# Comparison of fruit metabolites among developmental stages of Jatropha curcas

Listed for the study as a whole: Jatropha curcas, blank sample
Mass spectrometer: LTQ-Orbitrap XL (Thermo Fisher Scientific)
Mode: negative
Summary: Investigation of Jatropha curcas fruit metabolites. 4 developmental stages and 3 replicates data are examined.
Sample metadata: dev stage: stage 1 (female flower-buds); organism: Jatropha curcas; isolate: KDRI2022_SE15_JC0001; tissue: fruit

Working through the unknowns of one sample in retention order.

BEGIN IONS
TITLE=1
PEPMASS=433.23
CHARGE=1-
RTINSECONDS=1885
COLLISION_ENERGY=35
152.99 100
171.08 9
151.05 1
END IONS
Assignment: Ion formula probably C21H38O7P-. A better scan would help confirm this.

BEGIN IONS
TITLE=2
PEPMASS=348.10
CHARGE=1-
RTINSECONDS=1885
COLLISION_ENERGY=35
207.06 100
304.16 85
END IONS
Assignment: [M-H]- of C16H19N3O4S; a weak lead is Ampicillin, CC1(C)SC2C(NC(=O)C(N)c3ccccc3)C(=O)N2C1C(=O)O or something close to it. Confidence 0.64.
Candidates for C16H19N3O4S [M-H]-, with the chance of each: Ampicillin, CC1(C)SC2C(NC(=O)C(N)c3ccccc3)C(=O)N2C1C(=O)O (32%) | something else (68%)

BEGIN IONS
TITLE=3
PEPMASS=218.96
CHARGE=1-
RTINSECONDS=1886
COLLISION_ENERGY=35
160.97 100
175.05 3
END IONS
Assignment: Ion formula probably C8H5Cl2O3-.

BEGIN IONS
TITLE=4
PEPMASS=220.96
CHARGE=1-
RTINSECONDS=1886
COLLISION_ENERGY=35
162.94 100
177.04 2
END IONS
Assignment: [M-H]- of C8H6Cl2O3; best candidate, uncertain: 2,4-Dichlorophenoxyacetic acid, O=C(O)COc1ccc(Cl)cc1Cl. What was isolated is the M+2 isotope of that ion. Confidence 0.68.

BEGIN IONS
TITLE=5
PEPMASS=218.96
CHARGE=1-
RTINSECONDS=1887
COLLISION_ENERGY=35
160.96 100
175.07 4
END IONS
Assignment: Ion formula C8H5Cl2O3-; adduct and structure open. A better scan would help confirm this.

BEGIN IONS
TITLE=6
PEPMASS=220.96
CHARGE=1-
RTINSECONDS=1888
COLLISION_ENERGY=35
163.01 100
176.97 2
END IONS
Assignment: Ion formula probably C8H5Cl2O3-. What was isolated is the M+2 isotope of that ion.

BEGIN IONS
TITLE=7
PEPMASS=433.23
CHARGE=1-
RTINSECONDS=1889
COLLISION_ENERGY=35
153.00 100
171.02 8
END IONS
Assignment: Ion formula probably C21H38O7P-. A better scan would help confirm this.

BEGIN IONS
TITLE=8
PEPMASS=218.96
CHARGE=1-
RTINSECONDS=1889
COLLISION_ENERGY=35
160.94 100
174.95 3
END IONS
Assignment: Ion formula C8H5Cl2O3-; adduct and structure open. A better scan would help confirm this.
